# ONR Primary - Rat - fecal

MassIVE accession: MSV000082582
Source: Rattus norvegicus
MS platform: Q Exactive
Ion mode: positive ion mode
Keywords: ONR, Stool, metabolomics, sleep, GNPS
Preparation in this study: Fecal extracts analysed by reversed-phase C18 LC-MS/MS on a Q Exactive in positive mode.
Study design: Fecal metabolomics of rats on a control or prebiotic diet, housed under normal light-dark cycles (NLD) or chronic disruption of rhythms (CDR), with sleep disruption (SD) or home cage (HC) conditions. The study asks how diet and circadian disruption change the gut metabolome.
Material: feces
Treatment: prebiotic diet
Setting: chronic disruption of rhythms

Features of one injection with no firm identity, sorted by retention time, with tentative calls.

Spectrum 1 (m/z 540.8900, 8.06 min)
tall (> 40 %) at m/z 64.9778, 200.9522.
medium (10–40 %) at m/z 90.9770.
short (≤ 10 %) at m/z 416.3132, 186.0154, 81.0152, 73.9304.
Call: Reads as inorganic or metal-containing ion.

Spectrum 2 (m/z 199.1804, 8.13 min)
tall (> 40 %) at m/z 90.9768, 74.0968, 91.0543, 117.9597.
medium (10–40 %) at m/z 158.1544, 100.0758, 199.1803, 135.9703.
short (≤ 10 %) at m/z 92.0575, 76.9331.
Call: Tentative composition C11H23N2O+. Class: Organic carbonic acids and derivatives.
Annotated peaks: 74.0968 = C4H12N+ (C7H11NO lost); 91.0543 = C7H7+ (C4H16N2O lost); 100.0758 = C5H10NO+ (C6H13N lost); 158.1544 = C9H20NO+ (C2H3N lost); 199.1803 = precursor

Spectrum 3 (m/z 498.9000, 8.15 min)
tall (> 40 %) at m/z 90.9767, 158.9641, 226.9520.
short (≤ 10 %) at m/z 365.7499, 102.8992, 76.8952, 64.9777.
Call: Likely salt cluster ion: C7H3O10F6Na6+.

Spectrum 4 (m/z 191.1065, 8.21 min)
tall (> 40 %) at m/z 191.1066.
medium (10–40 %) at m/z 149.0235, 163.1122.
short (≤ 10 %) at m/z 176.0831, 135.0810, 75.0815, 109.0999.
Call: Tentative composition C12H15O2+.
Candidates for C12H14O2 [M+H]+, with the chance of each: 4,8-dimethyl-2,3,6,7-tetrahydrofuro[2,3-f][1]benzofuran, Cc1c2c(c(C)c3c1OCC3)OCC2: 0.35; 2,4,6,7-tetramethyl-1-benzofuran-3-one, Cc1cc(C)c2c(c1C)OC(C)C2=O: 0.04; something else: 0.61
Annotated peaks: 75.0815 = C4H11O+ (C8H4O lost); 135.0810 = C9H11O+ (C3H4O lost); 163.1122 = C11H15O+ (CO lost); 176.0831 = C11H12O2+•; 191.1066 = precursor

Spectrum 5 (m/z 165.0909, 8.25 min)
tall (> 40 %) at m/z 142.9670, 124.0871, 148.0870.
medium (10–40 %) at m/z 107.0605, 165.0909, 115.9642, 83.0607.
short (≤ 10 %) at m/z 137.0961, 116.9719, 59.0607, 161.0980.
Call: Tentative composition C10H13O2+. May be an in-source fragment. Much of the strong signal is not assigned to this ion.

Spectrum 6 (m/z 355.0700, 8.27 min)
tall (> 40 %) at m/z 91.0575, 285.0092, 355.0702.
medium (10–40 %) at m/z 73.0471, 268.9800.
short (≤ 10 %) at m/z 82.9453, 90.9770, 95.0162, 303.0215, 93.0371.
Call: Reads as siloxane background ion.

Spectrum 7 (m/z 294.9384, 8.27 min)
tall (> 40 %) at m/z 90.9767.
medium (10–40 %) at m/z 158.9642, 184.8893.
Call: Reads as inorganic or metal-containing ion.

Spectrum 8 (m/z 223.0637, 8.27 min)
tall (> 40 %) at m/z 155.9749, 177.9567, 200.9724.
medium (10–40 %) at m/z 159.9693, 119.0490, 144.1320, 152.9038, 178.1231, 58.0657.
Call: Reads as inorganic or metal-containing ion.

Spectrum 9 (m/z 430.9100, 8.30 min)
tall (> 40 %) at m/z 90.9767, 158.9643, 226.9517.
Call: Reads as inorganic or metal-containing ion.

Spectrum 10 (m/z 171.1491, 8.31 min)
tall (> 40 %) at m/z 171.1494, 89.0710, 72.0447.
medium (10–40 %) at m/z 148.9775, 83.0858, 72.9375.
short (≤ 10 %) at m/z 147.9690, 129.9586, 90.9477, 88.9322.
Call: [M+H]+ of C9H18N2O; best candidate, uncertain: 3-Cyclohexyl-1,1-dimethylurea, CN(C)C(=O)NC1CCCCC1.
Candidates for C9H18N2O [M+H]+, with the chance of each: 3-Cyclohexyl-1,1-dimethylurea, CN(C)C(=O)NC1CCCCC1: 0.59; something else: 0.41
Annotated peaks: 72.0447 = C3H6NO+ (C6H13N lost); 83.0858 = C6H11+ (C3H8N2O lost); 89.0710 = C3H9N2O+ (C6H10 lost); 171.1494 = precursor

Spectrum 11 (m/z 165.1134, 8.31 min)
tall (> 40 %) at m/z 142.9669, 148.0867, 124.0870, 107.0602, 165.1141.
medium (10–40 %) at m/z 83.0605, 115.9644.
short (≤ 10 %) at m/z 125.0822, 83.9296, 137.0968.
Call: Tentative composition C8H13N4+.
Annotated peaks: 83.0605 = C4H7N2+ (C4H6N2 lost); 107.0602 = C6H7N2+ (C2H6N2 lost); 124.0870 = C6H10N3+ (C2H3N lost); 125.0822 = C5H9N4+ (C3H4 lost); 148.0867 = C8H10N3+ (NH3 lost); 165.1141 = precursor

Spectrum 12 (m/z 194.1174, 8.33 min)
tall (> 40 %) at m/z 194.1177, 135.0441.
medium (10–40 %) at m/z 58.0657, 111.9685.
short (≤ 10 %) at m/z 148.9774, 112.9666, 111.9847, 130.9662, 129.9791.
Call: Likely formula C11H16NO2 ([M]+, ion C11H16NO2+).
Candidates for C11H16NO2 [M]+, with the chance of each: (4-carboxyphenyl)methyl-trimethylazanium, C[N+](C)(C)Cc1ccc(C(=O)O)cc1: 0.53; something else: 0.47
Annotated peaks: 58.0657 = C3H8N+ (C8H8O2 lost); 135.0441 = C8H7O2+ (C3H9N lost); 194.1177 = precursor

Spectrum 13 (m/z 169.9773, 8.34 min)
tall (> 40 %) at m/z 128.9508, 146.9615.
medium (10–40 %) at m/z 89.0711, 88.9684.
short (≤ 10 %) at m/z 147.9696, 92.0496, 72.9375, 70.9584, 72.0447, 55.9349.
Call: Reads as inorganic or metal-containing ion.

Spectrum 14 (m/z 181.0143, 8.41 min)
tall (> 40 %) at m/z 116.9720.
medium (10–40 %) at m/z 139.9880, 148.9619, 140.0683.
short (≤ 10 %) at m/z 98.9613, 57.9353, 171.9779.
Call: Reads as inorganic or metal-containing ion.

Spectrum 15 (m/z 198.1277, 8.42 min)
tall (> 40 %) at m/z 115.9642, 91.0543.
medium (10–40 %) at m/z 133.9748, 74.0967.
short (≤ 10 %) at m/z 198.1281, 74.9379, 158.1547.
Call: The ion is C14H16N+. Much of the strong signal is not assigned to this ion.

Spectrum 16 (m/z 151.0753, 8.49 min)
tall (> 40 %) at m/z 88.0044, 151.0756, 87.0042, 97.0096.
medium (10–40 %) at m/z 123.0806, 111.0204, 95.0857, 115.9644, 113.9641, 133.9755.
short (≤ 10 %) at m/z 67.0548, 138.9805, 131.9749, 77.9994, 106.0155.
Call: Tentative composition C9H11O2+. This spectrum alone may not be enough to confirm it. Much of the strong signal is not assigned to this ion.

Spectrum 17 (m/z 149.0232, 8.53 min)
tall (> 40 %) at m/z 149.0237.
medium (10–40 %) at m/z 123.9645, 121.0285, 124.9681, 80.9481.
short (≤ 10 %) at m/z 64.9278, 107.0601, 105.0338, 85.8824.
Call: The ion is C8H5O3+.

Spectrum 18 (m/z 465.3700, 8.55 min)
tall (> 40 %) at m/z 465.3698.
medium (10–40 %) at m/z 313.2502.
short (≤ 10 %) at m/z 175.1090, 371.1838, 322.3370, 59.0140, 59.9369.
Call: Likely formula C30H50O2 ([M+Na]+, ion C30H50NaO2+).
Candidates for C30H50O2 [M+Na]+, with the chance of each: Betulin, C=C(C)C1CCC2(CO)CCC3(C)C(CCC4C5(C)CCC(O)C(C)(C)C5CCC43C)C12: 0.10; something else: 0.90
Annotated peaks: 175.1090 = C10H16NaO+; 313.2502 = C20H34NaO+ (C10H16O lost); 465.3698 = precursor

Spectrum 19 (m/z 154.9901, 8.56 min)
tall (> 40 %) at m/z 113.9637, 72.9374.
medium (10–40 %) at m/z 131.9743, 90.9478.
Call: Reads as inorganic or metal-containing ion.

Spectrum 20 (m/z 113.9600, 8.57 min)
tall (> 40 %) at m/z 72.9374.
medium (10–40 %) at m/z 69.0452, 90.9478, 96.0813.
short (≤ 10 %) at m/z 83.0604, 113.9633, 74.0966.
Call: Reads as inorganic or metal-containing ion.

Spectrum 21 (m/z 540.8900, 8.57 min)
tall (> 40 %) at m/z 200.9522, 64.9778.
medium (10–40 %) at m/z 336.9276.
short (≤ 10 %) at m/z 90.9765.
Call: Reads as inorganic or metal-containing ion.

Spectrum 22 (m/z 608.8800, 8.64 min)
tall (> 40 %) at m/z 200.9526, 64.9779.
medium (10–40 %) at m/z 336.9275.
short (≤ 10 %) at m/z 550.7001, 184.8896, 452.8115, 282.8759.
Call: Reads as inorganic or metal-containing ion.

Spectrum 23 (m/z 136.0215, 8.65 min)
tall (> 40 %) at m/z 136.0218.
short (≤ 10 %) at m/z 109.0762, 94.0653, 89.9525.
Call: Tentative composition C7H6NS+.

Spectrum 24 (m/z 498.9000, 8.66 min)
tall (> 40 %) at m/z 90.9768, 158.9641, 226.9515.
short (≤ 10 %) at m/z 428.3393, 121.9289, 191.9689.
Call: Likely salt cluster ion: C7H3O10F6Na6+.

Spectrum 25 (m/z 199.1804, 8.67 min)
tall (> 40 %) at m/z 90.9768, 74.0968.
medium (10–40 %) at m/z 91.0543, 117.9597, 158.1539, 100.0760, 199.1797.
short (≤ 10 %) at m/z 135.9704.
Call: Tentative composition C11H23N2O+.
